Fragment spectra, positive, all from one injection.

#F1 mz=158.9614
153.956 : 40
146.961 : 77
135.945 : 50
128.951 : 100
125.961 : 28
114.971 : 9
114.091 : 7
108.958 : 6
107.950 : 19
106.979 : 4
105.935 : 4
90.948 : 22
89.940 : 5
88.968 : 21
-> Likely inorganic or metal-containing ion. RT = 1.3 min

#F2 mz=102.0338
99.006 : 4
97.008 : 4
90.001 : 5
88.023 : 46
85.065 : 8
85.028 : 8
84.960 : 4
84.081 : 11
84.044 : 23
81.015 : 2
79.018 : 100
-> Not annotated. RT = 1.1 min

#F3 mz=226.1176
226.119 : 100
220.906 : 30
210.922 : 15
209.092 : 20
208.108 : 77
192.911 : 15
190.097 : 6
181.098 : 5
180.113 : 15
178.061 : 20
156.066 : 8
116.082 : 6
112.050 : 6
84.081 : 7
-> Ion formula probably C10H16N3O3+. RT = 1.0 min.
Peak assignments: 84.081: C5H10N+ | 112.050: C4H6N3O+ | 116.082: C4H10N3O+ | 156.066: C7H10NO3+ loss of C3H6N2 | 178.061: C8H8N3O2+ loss of C2H8O | 180.113: C9H14N3O+ loss of CH2O2 | 181.098: C9H13N2O2+ loss of CH3NO | 190.097: C10H12N3O+ loss of 2 H2O | 208.108: C10H14N3O2+ loss of H2O | 209.092: C10H13N2O3+ loss of NH3 | 226.119: C10H16N3O3+ (precursor)

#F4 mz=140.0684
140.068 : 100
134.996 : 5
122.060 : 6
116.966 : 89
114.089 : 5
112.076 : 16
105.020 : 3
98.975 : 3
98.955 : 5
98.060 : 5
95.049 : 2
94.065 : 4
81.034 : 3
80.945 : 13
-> Likely inorganic or metal-containing ion. RT = 1.6 min

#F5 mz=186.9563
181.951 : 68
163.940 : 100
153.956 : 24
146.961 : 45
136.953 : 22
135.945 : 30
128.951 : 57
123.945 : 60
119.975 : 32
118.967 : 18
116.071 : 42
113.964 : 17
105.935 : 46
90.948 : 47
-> Likely inorganic or metal-containing ion. RT = 1.3 min

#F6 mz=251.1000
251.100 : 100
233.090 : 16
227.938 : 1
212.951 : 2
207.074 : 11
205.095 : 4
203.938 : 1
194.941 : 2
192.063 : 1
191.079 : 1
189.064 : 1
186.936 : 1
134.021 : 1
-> Ion formula probably C10H16N2NaO4+. This scan alone may not settle the call. RT = 1.5 min.
Peak assignments: 191.079: C8H12N2NaO2+ loss of C2H4O2 | 192.063: C8H11NNaO3+ loss of C2H5NO | 205.095: C9H14N2NaO2+ loss of CH2O2 | 207.074: C8H12N2NaO3+ loss of C2H4O | 233.090: C10H14N2NaO3+ loss of H2O | 251.100: C10H16N2NaO4+ (precursor)

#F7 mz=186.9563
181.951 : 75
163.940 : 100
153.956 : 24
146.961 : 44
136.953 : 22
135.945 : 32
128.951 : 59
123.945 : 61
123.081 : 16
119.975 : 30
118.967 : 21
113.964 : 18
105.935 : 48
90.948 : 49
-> Likely inorganic or metal-containing ion. RT = 1.6 min

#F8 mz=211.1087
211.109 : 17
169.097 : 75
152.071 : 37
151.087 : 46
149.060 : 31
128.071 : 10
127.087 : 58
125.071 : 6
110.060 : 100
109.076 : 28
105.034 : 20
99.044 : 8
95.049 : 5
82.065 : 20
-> Ion formula probably C10H15N2O3+. This scan alone may not settle the call. RT = 1.6 min.
Peak assignments: 82.065: C5H8N+ | 95.049: C6H7O+ | 99.044: C5H7O2+ | 105.034: C7H5O+ | 109.076: C6H9N2+ | 110.060: C6H8NO+ | 125.071: C6H9N2O+ loss of C4H6O2 | 127.087: C6H11N2O+ loss of C4H4O2 | 128.071: C6H10NO2+ loss of C4H5NO | 149.060: C9H9O2+ loss of CH6N2O | 151.087: C8H11N2O+ loss of C2H4O2 | 152.071: C8H10NO2+ loss of C2H5NO | 169.097: C8H13N2O2+ loss of C2H2O | 211.109: C10H15N2O3+ (precursor)

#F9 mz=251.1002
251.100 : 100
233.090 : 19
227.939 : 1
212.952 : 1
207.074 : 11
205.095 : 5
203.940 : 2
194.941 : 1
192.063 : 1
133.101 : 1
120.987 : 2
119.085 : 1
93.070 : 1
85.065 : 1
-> Ion formula probably C10H16N2NaO4+. This scan alone may not settle the call. RT = 1.6 min.
Peak assignments: 93.070: C7H9+ | 133.101: C10H13+ | 192.063: C8H11NNaO3+ loss of C2H5NO | 205.095: C9H14N2NaO2+ loss of CH2O2 | 207.074: C8H12N2NaO3+ loss of C2H4O | 233.090: C10H14N2NaO3+ loss of H2O | 251.100: C10H16N2NaO4+ (precursor)

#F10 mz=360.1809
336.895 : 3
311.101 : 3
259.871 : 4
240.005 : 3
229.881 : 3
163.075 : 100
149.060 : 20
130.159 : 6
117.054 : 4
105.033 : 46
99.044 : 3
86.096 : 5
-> [M+NH4]+ of C20H22O5; a weak lead is Di(propylene glycol) dibenzoate, CC(COCC(C)OC(=O)c1ccccc1)OC(=O)c1ccccc1 or something close to it. Class: Benzene and substituted derivatives. RT = 1.6 min.
Peak assignments: 105.033: C7H5O+ | 117.054: C5H9O3+ | 149.060: C9H9O2+ | 163.075: C10H11O2+
Ranked candidates for C20H22O5 [M+NH4]+: 0.15 Di(propylene glycol) dibenzoate, CC(COCC(C)OC(=O)c1ccccc1)OC(=O)c1ccccc1 | 0.13 2-(2-benzoyloxypropoxy)propyl benzoate, CC(COC(=O)c1ccccc1)OCC(C)OC(=O)c1ccccc1 | 0.09 3-(3-benzoyloxypropoxy)propyl benzoate, O=C(OCCCOCCCOC(=O)c1ccccc1)c1ccccc1 | 0.08 2-(1-benzoyloxypropan-2-yloxy)propyl benzoate, CC(COC(=O)c1ccccc1)OC(C)COC(=O)c1ccccc1 | 0.55 not listed

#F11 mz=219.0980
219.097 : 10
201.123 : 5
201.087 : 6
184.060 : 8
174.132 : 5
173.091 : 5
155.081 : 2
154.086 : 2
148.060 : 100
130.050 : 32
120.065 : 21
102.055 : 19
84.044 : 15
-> [M+H]+ of C8H14N2O5; probably Alanine glutamate, CC(N)C(=O)NC(CCC(=O)O)C(=O)O or a near isomer. Class: Carboxylic acids and derivatives. RT = 1.2 min.
Peak assignments: 84.044: C4H6NO+ | 102.055: C4H8NO2+ | 120.065: C4H10NO3+ loss of C4H5NO2 | 130.050: C5H8NO3+ loss of C3H7NO2 | 148.060: C5H10NO4+ loss of C3H5NO | 173.091: C7H13N2O3+ loss of CH2O2 | 184.060: C8H10NO4+ loss of H2O + NH3 | 201.087: C8H13N2O4+ loss of H2O | 219.097: C8H15N2O5+ (precursor)
Ranked candidates for C8H14N2O5 [M+H]+: 0.81 Alanine glutamate, CC(N)C(=O)NC(CCC(=O)O)C(=O)O | 0.19 not listed

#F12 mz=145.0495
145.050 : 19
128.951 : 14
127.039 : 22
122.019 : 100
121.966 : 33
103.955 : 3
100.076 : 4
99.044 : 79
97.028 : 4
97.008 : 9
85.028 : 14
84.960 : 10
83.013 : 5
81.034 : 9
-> Composition C6H9O4+; not identified further. Some main peaks are unassigned, so the spectrum may be mixed. RT = 1.6 min

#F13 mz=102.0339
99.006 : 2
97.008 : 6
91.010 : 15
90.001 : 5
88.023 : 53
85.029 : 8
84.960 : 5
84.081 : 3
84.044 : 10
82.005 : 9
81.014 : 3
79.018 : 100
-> Unassigned. RT = 1.3 min

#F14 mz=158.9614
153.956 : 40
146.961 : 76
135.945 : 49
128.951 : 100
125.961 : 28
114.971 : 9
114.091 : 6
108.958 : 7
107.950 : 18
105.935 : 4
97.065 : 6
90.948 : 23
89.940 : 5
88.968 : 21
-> Likely inorganic or metal-containing ion. RT = 1.5 min

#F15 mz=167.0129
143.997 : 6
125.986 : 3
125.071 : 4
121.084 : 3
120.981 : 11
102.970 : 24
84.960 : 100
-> Likely inorganic or metal-containing ion. RT = 1.6 min

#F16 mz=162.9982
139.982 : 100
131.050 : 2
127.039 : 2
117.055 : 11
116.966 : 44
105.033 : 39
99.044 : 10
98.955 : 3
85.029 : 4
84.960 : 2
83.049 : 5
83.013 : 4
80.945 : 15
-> Likely inorganic or metal-containing ion. RT = 1.6 min

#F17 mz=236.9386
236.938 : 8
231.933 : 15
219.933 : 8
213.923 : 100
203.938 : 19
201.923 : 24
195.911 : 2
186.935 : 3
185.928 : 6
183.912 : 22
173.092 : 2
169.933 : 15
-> Likely inorganic or metal-containing ion. RT = 1.1 min

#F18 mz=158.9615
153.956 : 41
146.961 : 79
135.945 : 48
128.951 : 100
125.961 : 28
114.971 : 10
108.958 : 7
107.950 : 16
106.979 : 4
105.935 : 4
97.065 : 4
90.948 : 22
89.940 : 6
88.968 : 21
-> Likely inorganic or metal-containing ion. RT = 1.4 min

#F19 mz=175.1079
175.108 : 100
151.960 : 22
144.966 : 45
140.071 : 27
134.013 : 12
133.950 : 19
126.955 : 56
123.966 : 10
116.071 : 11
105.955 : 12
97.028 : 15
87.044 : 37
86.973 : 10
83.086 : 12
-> Ion formula probably C7H15N2O3+. This spectrum alone may not be enough to confirm it. RT = 1.4 min

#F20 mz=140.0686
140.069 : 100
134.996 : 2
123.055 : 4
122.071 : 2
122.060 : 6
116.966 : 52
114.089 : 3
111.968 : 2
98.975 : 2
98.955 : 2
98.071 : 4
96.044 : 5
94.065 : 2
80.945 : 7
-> Likely inorganic or metal-containing ion. This scan alone may not settle the call. RT = 1.3 min

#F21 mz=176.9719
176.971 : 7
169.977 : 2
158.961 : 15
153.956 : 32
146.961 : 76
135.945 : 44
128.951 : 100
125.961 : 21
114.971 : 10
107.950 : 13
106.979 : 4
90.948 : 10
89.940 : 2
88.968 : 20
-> Likely inorganic or metal-containing ion. RT = 1.6 min

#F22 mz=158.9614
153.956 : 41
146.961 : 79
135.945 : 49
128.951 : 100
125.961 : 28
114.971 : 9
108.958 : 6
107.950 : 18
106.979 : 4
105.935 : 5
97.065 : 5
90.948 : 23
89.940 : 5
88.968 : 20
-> Likely inorganic or metal-containing ion. RT = 1.2 min

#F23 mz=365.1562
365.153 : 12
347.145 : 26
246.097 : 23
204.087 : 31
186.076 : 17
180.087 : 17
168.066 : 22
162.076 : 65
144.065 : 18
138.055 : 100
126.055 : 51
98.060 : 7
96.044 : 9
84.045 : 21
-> Likely formula C14H24N2O9 ([M+H]+, ion C14H25N2O9+). RT = 1.0 min.
Peak assignments: 84.045: C4H6NO+ | 96.044: C5H6NO+ | 98.060: C5H8NO+ | 126.055: C6H8NO2+ | 138.055: C7H8NO2+ | 144.065: C6H10NO3+ | 162.076: C6H12NO4+ | 168.066: C8H10NO3+ | 180.087: C6H14NO5+ | 186.076: C8H12NO4+ | 204.087: C8H14NO5+ | 246.097: C10H16NO6+ | 347.145: C14H23N2O8+ loss of H2O | 365.153: C14H25N2O9+ (precursor)
Ranked candidates for C14H26N2O10 [M+H-H2O]+: 0.07 CC(=O)NC1C(OC(C(O)CO)C(O)C(N)C=O)OC(CO)C(O)C1O | 0.05 beta-glucosaminyl-(1->4)-N-acetyl-glucosamine, CC(=O)NC1C(O)OC(CO)C(OC2OC(CO)C(O)C(O)C2N)C1O | 0.88 not listed

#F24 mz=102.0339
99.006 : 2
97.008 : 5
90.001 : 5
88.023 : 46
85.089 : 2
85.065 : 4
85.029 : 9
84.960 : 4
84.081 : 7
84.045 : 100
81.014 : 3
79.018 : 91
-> Not annotated. RT = 1.2 min

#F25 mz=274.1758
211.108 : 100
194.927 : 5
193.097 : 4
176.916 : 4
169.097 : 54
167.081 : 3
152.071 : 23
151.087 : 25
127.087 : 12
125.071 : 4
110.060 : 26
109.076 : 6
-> Ion formula probably C12H24N3O4+. RT = 1.6 min.
Peak assignments: 109.076: C6H9N2+ | 110.060: C6H8NO+ | 125.071: C6H9N2O+ | 127.087: C6H11N2O+ | 169.097: C8H13N2O2+ | 193.097: C10H13N2O2+ loss of C2H11NO2 | 211.108: C10H15N2O3+ loss of C2H9NO
Ranked candidates for C12H20N2O4 [M+NH4]+: 0.11 CCOC1OC(CNC(C)=O)=CCC1NC(C)=O | 0.89 not listed

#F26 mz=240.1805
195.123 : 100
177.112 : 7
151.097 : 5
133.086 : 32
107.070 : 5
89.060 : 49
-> [M+NH4]+ of C10H22O5, probably 3,6,9,12-Tetraoxatetradecan-1-ol, CCOCCOCCOCCOCCO. Class: Organooxygen compounds. RT = 1.5 min.
Peak assignments: 89.060: C4H9O2+ | 107.070: C4H11O3+ (piece *OCCOCCO) | 151.097: C6H15O4+ (piece *OCCOCCOCCO) | 177.112: C8H17O4+ loss of C2H9NO | 195.123: C8H19O5+ loss of C2H7N
Ranked candidates for C10H22O5 [M+NH4]+: 0.73 3,6,9,12-Tetraoxatetradecan-1-ol, CCOCCOCCOCCOCCO | 0.27 not listed

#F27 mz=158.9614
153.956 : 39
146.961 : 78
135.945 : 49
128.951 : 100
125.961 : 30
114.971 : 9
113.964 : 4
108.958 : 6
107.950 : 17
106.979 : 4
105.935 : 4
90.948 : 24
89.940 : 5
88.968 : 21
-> Likely inorganic or metal-containing ion. RT = 1.0 min

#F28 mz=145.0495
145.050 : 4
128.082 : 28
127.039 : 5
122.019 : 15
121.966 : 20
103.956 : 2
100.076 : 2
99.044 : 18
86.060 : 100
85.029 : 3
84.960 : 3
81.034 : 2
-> Composition C6H9O4+; not identified further. Some main peaks are unassigned, so the spectrum may be mixed. RT = 1.0 min

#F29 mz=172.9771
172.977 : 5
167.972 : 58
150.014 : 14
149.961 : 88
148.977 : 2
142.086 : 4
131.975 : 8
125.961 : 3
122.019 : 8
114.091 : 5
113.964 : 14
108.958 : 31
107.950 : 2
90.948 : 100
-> Likely inorganic or metal-containing ion. RT = 1.5 min
